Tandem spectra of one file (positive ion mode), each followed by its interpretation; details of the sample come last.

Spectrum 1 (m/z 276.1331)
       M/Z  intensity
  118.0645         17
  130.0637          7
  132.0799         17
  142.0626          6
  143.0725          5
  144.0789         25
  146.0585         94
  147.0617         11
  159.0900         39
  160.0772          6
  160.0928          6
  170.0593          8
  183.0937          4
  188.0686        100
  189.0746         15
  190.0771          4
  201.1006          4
[M+H]+ of C14H17N3O3; probably Alanyl-tryptophan, CC(N)C(=O)NC(Cc1c[nH]c2ccccc12)C(=O)O or a near isomer. Class: Carboxylic acids and derivatives. Retention time: 2.2 min.
Peaks: 118.0645 = C8H8N+ (loss of C6H10N2O3); 130.0637 = C9H8N+ (loss of C5H10N2O3); 132.0799 = C9H10N+ (loss of C5H8N2O3); 144.0789 = C10H10N+ (loss of C4H8N2O3); 146.0585 = C9H8NO+ (loss of C5H10N2O2); 159.0900 = C10H11N2+ (loss of C4H7NO3); 170.0593 = C11H8NO+ (loss of C3H10N2O2); 188.0686 = C11H10NO2+ (loss of C3H8N2O)
Candidates for C14H17N3O3 [M+H]+, with the chance of each: 0.71 Alanyl-tryptophan, CC(N)C(=O)NC(Cc1c[nH]c2ccccc12)C(=O)O; 0.29 something else

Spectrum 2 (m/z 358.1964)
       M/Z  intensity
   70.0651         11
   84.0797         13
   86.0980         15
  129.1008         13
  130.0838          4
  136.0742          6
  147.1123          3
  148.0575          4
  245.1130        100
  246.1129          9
Tentatively Ile-Pro-Glu, CCC(C)C(N)C(=O)N1CCCC1C(=O)NC(CCC(=O)O)C(=O)O or a related isomer (C16H27N3O6, [M+H]+). Retention time: 0.9 min.
Peaks: 70.0651 = C4H8N+; 84.0797 = C5H10N+; 136.0742 = C8H10NO+; 245.1130 = C10H17N2O5+ (loss of C6H11NO); 246.1129 = C14H16NO3+ (loss of C2H12N2O3)
Candidates for C16H27N3O6 [M+H]+, with the chance of each: 0.23 Ile-Pro-Glu, CCC(C)C(N)C(=O)N1CCCC1C(=O)NC(CCC(=O)O)C(=O)O; 0.17 Leu-Pro-Glu, CC(C)CC(N)C(=O)N1CCCC1C(=O)NC(CCC(=O)O)C(=O)O; 0.60 something else

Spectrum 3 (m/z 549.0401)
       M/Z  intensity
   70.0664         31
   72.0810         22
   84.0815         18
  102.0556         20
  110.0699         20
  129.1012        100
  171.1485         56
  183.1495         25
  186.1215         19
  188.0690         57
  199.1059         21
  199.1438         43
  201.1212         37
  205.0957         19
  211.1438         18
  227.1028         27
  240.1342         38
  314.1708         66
By mass alone: 102.0556 C4H8NO2+, 84.0815 C5H10N+, 72.0810 C4H10N+. Commonly read as 84.0815 (lysine or pipecolate immonium), though other structures fit. Retention time: 3.3 min.

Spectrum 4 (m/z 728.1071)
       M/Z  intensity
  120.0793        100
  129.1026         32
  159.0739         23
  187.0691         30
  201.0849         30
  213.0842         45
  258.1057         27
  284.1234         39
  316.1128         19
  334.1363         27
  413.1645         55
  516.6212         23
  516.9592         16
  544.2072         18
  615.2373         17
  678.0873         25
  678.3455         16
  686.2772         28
Unassigned. Retention time: 4.2 min.

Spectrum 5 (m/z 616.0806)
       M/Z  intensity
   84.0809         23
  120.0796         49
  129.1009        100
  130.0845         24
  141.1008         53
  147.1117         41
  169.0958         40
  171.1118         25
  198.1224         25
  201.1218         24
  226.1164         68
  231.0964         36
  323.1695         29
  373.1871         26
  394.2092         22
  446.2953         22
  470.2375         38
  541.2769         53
By mass alone: 84.0809 C5H10N+. Commonly read as 84.0809 (lysine or pipecolate immonium), though other structures fit. Retention time: 4.1 min.

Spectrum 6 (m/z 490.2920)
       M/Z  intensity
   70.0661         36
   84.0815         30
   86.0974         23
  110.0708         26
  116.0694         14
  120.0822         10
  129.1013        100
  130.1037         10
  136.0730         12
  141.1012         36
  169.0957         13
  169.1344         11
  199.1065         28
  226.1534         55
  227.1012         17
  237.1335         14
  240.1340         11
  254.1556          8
By mass alone: 116.0694 C5H10NO2+, 84.0815 C5H10N+. Commonly read as 84.0815 (lysine or pipecolate immonium), though other structures fit. Retention time: 3.8 min.

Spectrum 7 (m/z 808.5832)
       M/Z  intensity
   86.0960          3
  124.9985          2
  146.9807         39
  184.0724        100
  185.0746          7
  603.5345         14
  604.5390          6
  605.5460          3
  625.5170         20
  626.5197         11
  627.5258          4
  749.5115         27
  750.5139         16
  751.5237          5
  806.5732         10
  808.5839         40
Tentative composition C44H84NNaO8P+. Class: Glycerophospholipids. This ion alone may not settle the call. Retention time: 9.4 min.
Peaks: 146.9807 = C2H5NaO4P+; 751.5237 = C41H77NaO8P+ (loss of C3H7N); 808.5839 = C44H84NNaO8P+ (precursor)

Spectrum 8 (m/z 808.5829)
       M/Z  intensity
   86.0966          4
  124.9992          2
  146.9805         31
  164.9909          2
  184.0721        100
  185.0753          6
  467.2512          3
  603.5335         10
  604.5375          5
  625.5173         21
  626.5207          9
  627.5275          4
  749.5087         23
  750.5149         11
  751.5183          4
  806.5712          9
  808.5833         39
A weak lead: PC 38:6, C46H80NO8P, [M+H]+. The selected precursor is its M+2 isotope peak. Retention time: 10.1 min.

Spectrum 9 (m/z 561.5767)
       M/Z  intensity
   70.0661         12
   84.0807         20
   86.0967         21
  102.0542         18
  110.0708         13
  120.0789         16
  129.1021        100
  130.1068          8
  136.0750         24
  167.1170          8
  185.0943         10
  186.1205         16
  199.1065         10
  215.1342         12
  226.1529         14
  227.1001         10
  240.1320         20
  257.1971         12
By mass alone: 102.0542 C4H8NO2+, 86.0967 C5H12N+, 84.0807 C5H10N+. Commonly read as 86.0967 (leucine or isoleucine immonium), 84.0807 (lysine or pipecolate immonium), though other structures fit. Retention time: 3.8 min.

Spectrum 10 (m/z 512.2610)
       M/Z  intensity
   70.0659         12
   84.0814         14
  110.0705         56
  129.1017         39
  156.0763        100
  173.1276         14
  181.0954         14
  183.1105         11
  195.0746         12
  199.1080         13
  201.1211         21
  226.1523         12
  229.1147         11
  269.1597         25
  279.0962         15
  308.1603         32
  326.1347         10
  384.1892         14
By mass alone: 84.0814 C5H10N+, 70.0659 C4H8N+. Retention time: 3.5 min.

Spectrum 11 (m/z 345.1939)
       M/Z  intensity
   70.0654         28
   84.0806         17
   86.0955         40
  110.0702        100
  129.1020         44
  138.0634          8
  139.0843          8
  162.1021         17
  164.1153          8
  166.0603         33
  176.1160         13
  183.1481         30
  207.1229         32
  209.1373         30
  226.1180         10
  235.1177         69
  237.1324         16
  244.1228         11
By mass alone: 86.0955 C5H12N+, 84.0806 C5H10N+, 70.0654 C4H8N+. Commonly read as 86.0955 (leucine or isoleucine immonium), 84.0806 (lysine or pipecolate immonium), 70.0654 (proline immonium), though other structures fit. Retention time: 3.3 min.

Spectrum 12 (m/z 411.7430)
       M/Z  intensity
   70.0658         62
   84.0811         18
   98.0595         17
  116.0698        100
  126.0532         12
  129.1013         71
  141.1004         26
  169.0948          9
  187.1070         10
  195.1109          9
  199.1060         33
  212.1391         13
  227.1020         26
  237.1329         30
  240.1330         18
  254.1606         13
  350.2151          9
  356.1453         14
By mass alone: 116.0698 C5H10NO2+, 84.0811 C5H10N+, 70.0658 C4H8N+. Commonly read as 84.0811 (lysine or pipecolate immonium), 70.0658 (proline immonium), though other structures fit. Retention time: 3.5 min.

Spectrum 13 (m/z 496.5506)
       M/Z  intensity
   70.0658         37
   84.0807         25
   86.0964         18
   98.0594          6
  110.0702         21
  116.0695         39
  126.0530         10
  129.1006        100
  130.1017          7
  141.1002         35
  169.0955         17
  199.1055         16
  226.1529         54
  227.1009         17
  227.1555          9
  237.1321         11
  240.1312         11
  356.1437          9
By mass alone: 116.0695 C5H10NO2+, 86.0964 C5H12N+, 84.0807 C5H10N+, 70.0658 C4H8N+. Commonly read as 86.0964 (leucine or isoleucine immonium), 84.0807 (lysine or pipecolate immonium), 70.0658 (proline immonium), though other structures fit. Retention time: 3.7 min.

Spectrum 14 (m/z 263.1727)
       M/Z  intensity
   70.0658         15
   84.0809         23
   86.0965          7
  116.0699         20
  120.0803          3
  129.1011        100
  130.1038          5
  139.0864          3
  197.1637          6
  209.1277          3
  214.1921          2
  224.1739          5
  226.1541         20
By mass alone: 116.0699 C5H10NO2+, 86.0965 C5H12N+, 84.0809 C5H10N+, 70.0658 C4H8N+. Commonly read as 84.0809 (lysine or pipecolate immonium), though other structures fit. Retention time: 3.1 min.

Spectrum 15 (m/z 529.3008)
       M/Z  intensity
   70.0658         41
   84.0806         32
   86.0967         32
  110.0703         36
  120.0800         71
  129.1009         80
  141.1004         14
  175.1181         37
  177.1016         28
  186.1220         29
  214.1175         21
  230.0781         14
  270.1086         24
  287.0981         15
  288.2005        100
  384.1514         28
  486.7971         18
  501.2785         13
Tentative composition C28H41N4O6+. This spectrum alone may not be enough to confirm it. Retention time: 3.9 min.
Peaks: 70.0658 = C4H8N+; 84.0806 = C5H10N+; 86.0967 = C5H12N+; 110.0703 = C5H8N3+; 120.0800 = C8H10N+; 141.1004 = C7H13N2O+; 175.1181 = C6H15N4O2+; 177.1016 = C10H13N2O+; 186.1220 = C8H16N3O2+; 214.1175 = C9H16N3O3+; 287.0981 = C10H15N4O6+; 384.1514 = C20H22N3O5+ (loss of C8H19NO)
Candidates for C14H20N2O3 [2M+H]+, with the chance of each: 0.30 Valylphenylalanine, CC(C)C(N)C(=O)NC(Cc1ccccc1)C(=O)O; 0.70 something else

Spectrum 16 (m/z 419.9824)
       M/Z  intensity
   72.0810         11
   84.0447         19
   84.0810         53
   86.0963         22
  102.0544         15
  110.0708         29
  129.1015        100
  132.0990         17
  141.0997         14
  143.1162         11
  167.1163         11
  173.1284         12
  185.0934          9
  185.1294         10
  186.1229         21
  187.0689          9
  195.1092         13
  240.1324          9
By mass alone: 102.0544 C4H8NO2+, 86.0963 C5H12N+, 84.0810 C5H10N+, 84.0447 C4H6NO+, 72.0810 C4H10N+. Commonly read as 86.0963 (leucine or isoleucine immonium), 84.0810 (lysine or pipecolate immonium), 84.0447 (glutamate or glutamine fragment), though other structures fit. Retention time: 3.2 min.

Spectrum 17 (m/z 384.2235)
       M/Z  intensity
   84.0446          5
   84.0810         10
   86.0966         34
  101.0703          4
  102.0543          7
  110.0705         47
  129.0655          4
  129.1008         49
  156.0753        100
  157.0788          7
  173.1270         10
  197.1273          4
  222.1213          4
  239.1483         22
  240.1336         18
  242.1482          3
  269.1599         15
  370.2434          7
Ion C17H30N5O5+, likely [M+H]+ of C17H29N5O5; structure open. Retention time: 3.0 min.
Peaks: 84.0446 = C4H6NO+; 84.0810 = C5H10N+; 86.0966 = C5H12N+; 102.0543 = C4H8NO2+; 110.0705 = C5H8N3+; 156.0753 = C6H10N3O2+; 173.1270 = C8H17N2O2+; 239.1483 = C11H19N4O2+ (loss of C6H11NO3); 240.1336 = C11H18N3O3+ (loss of C6H12N2O2); 269.1599 = C12H21N4O3+ (loss of C5H9NO2)
Candidates for C17H29N5O5 [M+H]+, with the chance of each: 0.14 CC(C)CC(NC(=O)C(N)C(C)CO)C(=O)NC(Cc1cnc[nH]1)C(=O)O (in silico); 0.04 CCC(C)C(NC(=O)C(N)C(C)CO)C(=O)NC(Cc1cnc[nH]1)C(=O)O (in silico); 0.82 something else

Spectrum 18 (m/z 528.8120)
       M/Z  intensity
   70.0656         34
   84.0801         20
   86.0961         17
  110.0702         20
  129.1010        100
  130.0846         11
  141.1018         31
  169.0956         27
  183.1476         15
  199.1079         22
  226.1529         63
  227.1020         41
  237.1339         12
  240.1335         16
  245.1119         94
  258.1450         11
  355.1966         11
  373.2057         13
By mass alone: 86.0961 C5H12N+, 84.0801 C5H10N+, 70.0656 C4H8N+. Commonly read as 86.0961 (leucine or isoleucine immonium), 84.0801 (lysine or pipecolate immonium), 70.0656 (proline immonium), though other structures fit. Retention time: 3.6 min.

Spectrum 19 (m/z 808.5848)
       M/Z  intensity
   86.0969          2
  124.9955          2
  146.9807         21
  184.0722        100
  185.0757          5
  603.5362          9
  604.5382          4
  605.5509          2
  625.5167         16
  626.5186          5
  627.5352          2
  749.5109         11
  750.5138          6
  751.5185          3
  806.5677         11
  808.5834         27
Tentative composition C44H84NNaO8P+. Class: Glycerophospholipids. This ion alone may not settle the call. Retention time: 9.3 min.
Peaks: 146.9807 = C2H5NaO4P+; 749.5109 = C41H75NaO8P+ (loss of C3H9N); 808.5834 = C44H84NNaO8P+ (precursor)

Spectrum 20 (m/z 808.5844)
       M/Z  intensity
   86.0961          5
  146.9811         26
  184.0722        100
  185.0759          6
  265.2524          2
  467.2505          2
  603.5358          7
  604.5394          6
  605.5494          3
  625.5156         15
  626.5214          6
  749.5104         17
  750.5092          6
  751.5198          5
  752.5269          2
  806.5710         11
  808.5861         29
Tentative composition C44H84NNaO8P+. Class: Glycerophospholipids. This ion alone may not settle the call. Retention time: 9.3 min.
Peaks: 86.0961 = C5H12N+; 146.9811 = C2H5NaO4P+; 749.5104 = C41H75NaO8P+ (loss of C3H9N); 751.5198 = C41H77NaO8P+ (loss of C3H7N); 808.5861 = C44H84NNaO8P+ (precursor)

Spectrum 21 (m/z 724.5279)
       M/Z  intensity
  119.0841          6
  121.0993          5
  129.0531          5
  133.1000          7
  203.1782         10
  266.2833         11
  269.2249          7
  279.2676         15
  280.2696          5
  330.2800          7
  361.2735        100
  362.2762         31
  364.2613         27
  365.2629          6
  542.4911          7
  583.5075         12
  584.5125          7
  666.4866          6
A weak lead: PE O-36:5, C41H74NO7P, [M+H]+. Retention time: 9.7 min.
Peaks: 119.0841 = C9H11+; 121.0993 = C9H13+; 129.0531 = C6H9O3+; 133.1000 = C10H13+; 203.1782 = C15H23+; 266.2833 = C18H36N+; 269.2249 = C20H29+; 279.2676 = C19H35O+; 330.2800 = C22H36NO+; 361.2735 = C23H37O3+; 542.4911 = C36H64NO2+ (loss of C5H11O5P); 583.5075 = C39H67O3+ (loss of C2H8NO4P); 584.5125 = C35H71NO3P+ (loss of C6H4O4); 666.4866 = C38H69NO6P+ (loss of C3H6O)

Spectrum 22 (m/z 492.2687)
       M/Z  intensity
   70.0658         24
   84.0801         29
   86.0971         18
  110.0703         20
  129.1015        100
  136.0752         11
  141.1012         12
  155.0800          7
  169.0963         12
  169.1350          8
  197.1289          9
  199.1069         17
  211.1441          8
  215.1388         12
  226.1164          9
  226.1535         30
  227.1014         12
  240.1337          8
By mass alone: 86.0971 C5H12N+, 84.0801 C5H10N+, 70.0658 C4H8N+. Commonly read as 86.0971 (leucine or isoleucine immonium), 84.0801 (lysine or pipecolate immonium), 70.0658 (proline immonium), though other structures fit. Retention time: 3.6 min.

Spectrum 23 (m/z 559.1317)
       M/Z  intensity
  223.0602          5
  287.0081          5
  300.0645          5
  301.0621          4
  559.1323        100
Likely siloxane background ion. This scan alone may not settle the call. Retention time: 9.0 min.

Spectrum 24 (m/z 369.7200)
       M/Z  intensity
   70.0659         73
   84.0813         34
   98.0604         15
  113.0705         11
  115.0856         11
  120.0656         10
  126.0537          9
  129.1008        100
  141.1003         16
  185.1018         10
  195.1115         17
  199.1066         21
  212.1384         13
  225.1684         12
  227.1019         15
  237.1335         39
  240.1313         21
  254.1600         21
By mass alone: 115.0856 C5H11N2O+, 113.0705 C5H9N2O+, 98.0604 C5H8NO+, 84.0813 C5H10N+, 70.0659 C4H8N+. Commonly read as 84.0813 (lysine or pipecolate immonium), 70.0659 (proline immonium), though other structures fit. Retention time: 3.3 min.

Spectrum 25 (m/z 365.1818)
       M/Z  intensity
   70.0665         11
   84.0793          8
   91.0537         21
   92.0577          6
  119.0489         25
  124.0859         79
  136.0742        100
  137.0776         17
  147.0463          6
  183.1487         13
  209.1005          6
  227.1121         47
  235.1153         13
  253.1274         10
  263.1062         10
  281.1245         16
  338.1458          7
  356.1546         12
By mass alone: 91.0537 C7H7+, 84.0793 C5H10N+. Commonly read as 91.0537 (benzyl or tropylium), though other structures fit. Retention time: 2.7 min.

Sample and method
Source given for the study: food metagenome
Acquired on: maXis
Run details: extract: ethanol-water; material: food; method: C18 reverse phase, positive ESI, maXis Impact HD
Dataset: GFOP - Food - Plate1-26;28
